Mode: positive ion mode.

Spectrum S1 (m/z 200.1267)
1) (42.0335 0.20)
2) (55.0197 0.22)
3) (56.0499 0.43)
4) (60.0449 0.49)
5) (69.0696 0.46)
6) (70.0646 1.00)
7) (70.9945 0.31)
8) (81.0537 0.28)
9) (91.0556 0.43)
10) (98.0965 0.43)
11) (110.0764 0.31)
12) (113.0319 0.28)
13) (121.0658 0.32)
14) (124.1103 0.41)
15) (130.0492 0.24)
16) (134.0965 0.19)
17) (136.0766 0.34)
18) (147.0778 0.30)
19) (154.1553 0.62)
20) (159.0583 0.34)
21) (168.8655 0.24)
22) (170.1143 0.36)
Best ion formula, uncertain: C10H18NO3+. The call may need more than this one scan.

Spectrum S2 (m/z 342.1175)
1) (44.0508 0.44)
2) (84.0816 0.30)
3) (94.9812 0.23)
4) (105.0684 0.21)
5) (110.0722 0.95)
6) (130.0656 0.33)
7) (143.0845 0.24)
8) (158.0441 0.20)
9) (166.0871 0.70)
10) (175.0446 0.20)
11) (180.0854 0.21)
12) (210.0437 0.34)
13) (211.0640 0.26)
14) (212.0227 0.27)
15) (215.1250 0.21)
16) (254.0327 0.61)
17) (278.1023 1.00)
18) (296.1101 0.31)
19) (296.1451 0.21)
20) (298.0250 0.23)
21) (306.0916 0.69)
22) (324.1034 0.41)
Precursor loses CH2O2 to 296.1101, CH2O2 + H2O to 278.1023. Low-mass fragments fit 130.0656 C9H8N+, 84.0816 C5H10N+. Commonly read as 130.0656 (indole methylene), 84.0816 (lysine or pipecolate immonium), though other structures fit. No formula scored well. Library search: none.

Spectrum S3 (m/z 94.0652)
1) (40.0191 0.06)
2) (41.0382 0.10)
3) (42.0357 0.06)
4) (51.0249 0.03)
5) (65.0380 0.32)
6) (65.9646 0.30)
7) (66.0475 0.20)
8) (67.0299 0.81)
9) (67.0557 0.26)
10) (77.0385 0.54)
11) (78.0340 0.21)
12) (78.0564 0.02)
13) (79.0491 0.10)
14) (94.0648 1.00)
Composition C6H8N+; not identified further.

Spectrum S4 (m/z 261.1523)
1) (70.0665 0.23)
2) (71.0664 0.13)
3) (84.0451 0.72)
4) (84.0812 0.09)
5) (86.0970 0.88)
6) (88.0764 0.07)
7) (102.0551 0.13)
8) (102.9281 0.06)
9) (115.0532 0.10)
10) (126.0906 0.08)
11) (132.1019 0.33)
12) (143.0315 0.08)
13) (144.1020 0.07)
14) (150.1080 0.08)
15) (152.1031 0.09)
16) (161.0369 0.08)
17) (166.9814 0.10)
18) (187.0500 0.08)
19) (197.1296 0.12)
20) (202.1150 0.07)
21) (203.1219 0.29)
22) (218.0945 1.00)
Low-mass fragments fit 88.0764 C4H10NO+. No formula scored well. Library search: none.

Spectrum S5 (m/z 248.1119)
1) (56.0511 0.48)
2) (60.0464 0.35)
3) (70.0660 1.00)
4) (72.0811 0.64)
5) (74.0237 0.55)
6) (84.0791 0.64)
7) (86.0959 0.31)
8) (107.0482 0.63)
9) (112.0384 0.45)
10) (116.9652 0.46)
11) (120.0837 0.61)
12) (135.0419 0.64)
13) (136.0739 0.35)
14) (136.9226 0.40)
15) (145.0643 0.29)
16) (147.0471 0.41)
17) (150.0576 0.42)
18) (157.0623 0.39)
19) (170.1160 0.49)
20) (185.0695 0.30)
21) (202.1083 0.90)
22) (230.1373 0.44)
Low-mass fragments fit 86.0959 C5H12N+, 74.0237 C2H4NO2+, 72.0811 C4H10N+, 70.0660 C4H8N+. Commonly read as 86.0959 (leucine or isoleucine immonium), 70.0660 (proline immonium), though other structures fit. No formula scored well. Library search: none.

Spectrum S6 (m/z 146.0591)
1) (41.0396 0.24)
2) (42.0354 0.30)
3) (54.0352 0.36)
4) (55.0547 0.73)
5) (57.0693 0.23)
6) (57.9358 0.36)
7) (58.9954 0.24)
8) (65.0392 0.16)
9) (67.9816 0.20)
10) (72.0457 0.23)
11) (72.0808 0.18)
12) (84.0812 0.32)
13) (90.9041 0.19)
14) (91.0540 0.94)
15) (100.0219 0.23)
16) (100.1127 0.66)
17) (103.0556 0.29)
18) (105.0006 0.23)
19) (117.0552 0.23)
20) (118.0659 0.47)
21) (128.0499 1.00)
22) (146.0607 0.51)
Ranked ion formulas (unconfirmed): C9H8NO+ (34% of fragment height). Under C9H8NO+: assigned ions: 128.0499 C9H6N+, 118.0659 C8H8N+, 91.0540 C7H7+, 65.0392 C5H5+, 41.0396 C3H5+. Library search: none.

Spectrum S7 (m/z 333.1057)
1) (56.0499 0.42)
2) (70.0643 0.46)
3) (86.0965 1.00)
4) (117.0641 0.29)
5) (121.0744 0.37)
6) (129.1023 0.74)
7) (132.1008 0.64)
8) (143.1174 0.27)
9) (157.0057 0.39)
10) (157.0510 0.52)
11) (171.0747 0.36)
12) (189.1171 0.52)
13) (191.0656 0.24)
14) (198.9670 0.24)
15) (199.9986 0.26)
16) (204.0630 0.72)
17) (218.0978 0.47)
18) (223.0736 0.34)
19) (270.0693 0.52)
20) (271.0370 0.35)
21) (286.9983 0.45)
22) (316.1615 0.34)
Precursor loses C5H7NO3 to 204.0630. Low-mass fragments fit 86.0965 C5H12N+, 70.0643 C4H8N+, 56.0499 C3H6N+. Commonly read as 86.0965 (leucine or isoleucine immonium), 70.0643 (proline immonium), though other structures fit. No formula scored well. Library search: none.

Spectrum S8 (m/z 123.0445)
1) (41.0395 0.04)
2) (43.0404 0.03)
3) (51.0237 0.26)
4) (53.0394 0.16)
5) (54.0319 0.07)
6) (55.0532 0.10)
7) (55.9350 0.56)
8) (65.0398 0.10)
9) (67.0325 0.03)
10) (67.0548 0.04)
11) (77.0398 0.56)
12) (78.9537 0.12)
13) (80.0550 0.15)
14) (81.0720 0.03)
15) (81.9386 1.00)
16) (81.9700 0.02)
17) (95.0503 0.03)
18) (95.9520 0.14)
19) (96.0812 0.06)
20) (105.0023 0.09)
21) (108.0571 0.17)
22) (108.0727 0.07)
Ion C7H7O2+, likely [M+H]+ of C7H6O2; structure open. Some main peaks are unassigned, so the spectrum may be mixed.

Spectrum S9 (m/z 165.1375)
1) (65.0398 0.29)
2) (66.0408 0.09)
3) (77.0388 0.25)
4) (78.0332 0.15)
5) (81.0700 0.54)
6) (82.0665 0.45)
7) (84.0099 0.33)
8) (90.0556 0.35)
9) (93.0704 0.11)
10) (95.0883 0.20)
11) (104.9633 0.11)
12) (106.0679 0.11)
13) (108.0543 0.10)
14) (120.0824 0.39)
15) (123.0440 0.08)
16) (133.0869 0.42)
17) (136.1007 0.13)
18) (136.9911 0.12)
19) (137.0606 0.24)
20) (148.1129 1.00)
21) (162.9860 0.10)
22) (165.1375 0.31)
Low-mass fragments fit 148.1129 C10H14N+, 93.0704 C7H9+, 81.0700 C6H9+, 78.0332 C5H4N+, 77.0388 C6H5+. No formula scored well. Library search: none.

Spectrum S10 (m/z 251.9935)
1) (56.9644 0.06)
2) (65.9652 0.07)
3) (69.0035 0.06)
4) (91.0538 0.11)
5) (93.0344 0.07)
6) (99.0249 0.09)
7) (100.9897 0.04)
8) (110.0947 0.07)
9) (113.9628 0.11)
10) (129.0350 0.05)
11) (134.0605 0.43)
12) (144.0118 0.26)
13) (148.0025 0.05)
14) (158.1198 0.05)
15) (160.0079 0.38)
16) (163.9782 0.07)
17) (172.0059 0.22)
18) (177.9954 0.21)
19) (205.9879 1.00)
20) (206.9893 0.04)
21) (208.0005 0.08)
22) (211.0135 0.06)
Precursor loses CH2O2 to 205.9879. No formula scored well. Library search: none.

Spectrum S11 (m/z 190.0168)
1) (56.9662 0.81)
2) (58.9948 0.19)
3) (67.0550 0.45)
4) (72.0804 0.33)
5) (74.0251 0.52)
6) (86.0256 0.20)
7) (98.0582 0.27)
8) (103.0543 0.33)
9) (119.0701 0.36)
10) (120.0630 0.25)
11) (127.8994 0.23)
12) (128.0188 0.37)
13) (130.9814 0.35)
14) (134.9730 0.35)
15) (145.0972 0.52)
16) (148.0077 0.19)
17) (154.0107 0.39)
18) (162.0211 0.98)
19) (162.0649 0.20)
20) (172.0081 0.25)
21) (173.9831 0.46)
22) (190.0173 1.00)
Precursor loses CO to 162.0211. Low-mass fragments fit 67.0550 C5H7+. No formula scored well. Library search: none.

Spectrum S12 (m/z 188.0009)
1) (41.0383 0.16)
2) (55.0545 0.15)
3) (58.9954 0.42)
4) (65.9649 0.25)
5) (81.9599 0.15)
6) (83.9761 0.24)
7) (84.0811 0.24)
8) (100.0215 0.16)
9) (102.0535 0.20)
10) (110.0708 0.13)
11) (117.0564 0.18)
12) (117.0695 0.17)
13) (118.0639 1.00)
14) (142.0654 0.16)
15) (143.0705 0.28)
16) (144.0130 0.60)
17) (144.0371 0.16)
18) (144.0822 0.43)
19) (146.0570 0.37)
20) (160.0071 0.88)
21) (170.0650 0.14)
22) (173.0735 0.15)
Low-mass fragments fit 41.0383 C3H5+. No formula scored well. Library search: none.

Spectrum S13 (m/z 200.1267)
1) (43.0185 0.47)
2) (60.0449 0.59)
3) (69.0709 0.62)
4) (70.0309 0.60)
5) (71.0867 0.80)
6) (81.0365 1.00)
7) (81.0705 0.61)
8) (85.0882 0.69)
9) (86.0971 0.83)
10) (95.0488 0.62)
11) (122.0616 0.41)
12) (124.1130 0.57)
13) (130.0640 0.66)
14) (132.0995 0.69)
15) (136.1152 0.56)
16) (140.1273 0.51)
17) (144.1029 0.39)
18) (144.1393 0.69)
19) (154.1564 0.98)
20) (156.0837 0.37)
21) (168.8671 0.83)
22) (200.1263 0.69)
Low-mass fragments fit 144.1393 C8H18NO+, 144.1029 C7H14NO2+, 86.0971 C5H12N+, 60.0449 C2H6NO+. Commonly read as 86.0971 (leucine or isoleucine immonium), though other structures fit. No formula scored well. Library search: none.

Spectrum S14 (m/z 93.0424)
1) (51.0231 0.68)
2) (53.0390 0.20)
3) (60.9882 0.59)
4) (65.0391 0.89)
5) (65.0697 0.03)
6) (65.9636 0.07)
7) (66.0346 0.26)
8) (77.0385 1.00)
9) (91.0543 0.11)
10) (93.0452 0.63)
No formula scored well. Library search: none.

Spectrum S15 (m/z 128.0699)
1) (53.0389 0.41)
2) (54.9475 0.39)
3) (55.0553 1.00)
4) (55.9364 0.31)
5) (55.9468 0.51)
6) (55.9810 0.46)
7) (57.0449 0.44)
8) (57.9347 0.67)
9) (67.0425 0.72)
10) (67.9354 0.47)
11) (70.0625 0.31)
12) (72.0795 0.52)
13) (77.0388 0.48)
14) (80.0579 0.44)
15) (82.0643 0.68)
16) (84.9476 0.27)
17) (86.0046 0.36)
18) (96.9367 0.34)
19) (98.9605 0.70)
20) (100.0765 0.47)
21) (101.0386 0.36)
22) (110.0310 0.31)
Best ion formula, uncertain: C6H10NO2+. The call may need more than this one scan. Some main peaks are unassigned, so the spectrum may be mixed.

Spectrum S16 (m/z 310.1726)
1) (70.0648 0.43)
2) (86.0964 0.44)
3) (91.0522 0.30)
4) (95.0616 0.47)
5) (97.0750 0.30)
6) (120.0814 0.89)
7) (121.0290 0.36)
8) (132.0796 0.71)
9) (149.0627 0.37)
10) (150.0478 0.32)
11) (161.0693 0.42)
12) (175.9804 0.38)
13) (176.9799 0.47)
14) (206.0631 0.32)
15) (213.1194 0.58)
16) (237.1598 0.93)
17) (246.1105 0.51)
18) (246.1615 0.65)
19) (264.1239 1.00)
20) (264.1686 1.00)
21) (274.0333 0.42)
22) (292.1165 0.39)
Low-mass fragments fit 86.0964 C5H12N+, 70.0648 C4H8N+. Commonly read as 86.0964 (leucine or isoleucine immonium), 70.0648 (proline immonium), though other structures fit. No formula scored well. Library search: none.

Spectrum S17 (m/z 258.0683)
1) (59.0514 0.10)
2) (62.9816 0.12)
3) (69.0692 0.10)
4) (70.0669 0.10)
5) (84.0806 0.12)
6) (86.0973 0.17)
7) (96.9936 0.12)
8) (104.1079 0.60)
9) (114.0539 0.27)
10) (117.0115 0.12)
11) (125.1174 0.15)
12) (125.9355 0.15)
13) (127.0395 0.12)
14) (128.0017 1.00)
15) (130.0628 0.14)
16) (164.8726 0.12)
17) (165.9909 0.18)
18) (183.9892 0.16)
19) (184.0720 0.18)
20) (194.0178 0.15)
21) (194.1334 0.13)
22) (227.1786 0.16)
No formula scored well. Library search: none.

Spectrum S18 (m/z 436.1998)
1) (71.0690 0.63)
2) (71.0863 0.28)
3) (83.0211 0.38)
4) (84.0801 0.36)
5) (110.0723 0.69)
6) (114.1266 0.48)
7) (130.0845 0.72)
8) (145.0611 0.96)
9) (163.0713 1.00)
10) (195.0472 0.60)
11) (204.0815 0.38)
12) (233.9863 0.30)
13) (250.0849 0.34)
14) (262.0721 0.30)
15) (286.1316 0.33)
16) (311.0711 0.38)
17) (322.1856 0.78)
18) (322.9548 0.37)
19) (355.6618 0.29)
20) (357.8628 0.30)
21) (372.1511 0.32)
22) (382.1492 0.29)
Low-mass fragments fit 114.1266 C7H16N+, 84.0801 C5H10N+, 71.0863 C5H11+. Commonly read as 84.0801 (lysine or pipecolate immonium), though other structures fit. No formula scored well. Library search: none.

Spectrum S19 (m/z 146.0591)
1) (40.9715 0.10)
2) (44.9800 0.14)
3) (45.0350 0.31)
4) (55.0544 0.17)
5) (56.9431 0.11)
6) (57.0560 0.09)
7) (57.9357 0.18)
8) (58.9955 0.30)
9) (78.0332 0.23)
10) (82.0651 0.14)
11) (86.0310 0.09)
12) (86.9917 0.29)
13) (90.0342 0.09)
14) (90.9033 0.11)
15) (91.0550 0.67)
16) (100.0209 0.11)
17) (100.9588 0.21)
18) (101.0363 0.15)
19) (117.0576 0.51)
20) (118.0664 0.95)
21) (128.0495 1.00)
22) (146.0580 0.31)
Best ion formula, uncertain: C9H8NO+.

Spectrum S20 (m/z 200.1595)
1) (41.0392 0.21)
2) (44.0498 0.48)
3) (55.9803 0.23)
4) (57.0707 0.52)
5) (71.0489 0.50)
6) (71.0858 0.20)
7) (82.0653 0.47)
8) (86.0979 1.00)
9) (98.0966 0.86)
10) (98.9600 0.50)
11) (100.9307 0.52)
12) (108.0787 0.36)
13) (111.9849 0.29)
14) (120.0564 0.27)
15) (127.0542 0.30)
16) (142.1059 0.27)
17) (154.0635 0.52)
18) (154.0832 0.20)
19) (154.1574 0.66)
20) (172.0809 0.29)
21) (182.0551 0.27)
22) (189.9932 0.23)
No formula scored well. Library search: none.

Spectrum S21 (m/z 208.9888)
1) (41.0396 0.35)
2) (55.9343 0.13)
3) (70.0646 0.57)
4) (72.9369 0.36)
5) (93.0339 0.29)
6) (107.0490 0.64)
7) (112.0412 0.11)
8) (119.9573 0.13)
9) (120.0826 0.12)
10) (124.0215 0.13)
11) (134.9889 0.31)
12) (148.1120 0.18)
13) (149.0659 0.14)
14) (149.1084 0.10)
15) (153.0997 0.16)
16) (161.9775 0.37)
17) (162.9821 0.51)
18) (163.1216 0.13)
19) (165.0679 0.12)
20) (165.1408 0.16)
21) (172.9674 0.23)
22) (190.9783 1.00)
Precursor loses H2O to 190.9783, 2 H2O to 172.9674, CH2O2 to 162.9821, C2H2O3 to 134.9889. No formula scored well. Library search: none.

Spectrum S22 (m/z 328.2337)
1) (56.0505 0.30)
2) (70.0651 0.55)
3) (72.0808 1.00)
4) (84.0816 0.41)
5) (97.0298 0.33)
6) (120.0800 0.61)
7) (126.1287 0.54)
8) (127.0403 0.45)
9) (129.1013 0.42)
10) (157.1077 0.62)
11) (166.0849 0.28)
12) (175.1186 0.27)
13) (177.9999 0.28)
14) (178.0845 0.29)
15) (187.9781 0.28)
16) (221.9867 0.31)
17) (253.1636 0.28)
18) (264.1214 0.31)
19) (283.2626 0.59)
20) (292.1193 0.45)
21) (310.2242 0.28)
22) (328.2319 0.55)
Precursor loses H2O to 310.2242. Ranked ion formulas (unconfirmed): C15H30N5O3+ (72% of fragment height). The first would be C15H29N5O3 as [M+H]+. Under C15H30N5O3+: main product ions: 310.2242 C15H28N5O2+, 253.1636 C12H21N4O2+, 175.1186 C6H15N4O2+, 157.1077 C6H13N4O+, 129.1013 C6H13N2O+, 126.1287 C8H16N+, 120.0800 C8H10N+, 84.0816 C5H10N+, 72.0808 C4H10N+, 70.0651 C4H8N+, 56.0505 C3H6N+. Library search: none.

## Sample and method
Organism: Homo sapiens
Acquired on: 6545 Q-TOF LC/MS
Study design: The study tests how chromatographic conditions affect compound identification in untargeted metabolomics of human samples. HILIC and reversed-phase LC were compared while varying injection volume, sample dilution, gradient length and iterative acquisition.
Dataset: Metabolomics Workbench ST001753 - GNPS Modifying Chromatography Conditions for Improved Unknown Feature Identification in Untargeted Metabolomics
